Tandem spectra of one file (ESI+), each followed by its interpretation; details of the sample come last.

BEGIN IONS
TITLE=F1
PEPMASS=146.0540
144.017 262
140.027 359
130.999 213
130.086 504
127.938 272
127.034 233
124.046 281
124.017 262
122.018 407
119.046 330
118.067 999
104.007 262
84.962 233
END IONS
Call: Losses from the precursor: C3H6 to 104.007. RT 1.0 min.

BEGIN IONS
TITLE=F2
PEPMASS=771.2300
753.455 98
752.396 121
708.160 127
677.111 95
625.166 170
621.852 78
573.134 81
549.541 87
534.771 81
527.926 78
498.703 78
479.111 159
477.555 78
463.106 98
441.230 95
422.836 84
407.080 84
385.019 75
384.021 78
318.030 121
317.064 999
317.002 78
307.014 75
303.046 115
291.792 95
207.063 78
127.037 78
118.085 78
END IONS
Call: Likely formula C34H42O20 ([M+H]+, ion C34H43O20+). RT 2.7 min.
Peak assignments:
  307.014 = C6H11O14+
  317.064 = C16H13O7+
  407.080 = C15H19O13+
  463.106 = C18H23O14+

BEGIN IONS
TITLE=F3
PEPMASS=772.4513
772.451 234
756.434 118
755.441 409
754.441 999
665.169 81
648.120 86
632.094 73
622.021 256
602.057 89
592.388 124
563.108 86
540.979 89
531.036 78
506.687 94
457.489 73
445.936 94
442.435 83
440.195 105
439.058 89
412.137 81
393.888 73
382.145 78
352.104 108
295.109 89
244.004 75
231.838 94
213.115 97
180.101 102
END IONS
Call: Losses from the precursor: H2O to 754.441, C6H12O6 to 592.388. RT 2.8 min.

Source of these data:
Sample origin: Homo sapiens
Instrument: impact
Extract: ethanol-water (9:1)
Time: day 12
Clinical group: healthy
Material: feces
Method: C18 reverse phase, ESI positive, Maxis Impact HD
Title: Malawi Legume Study
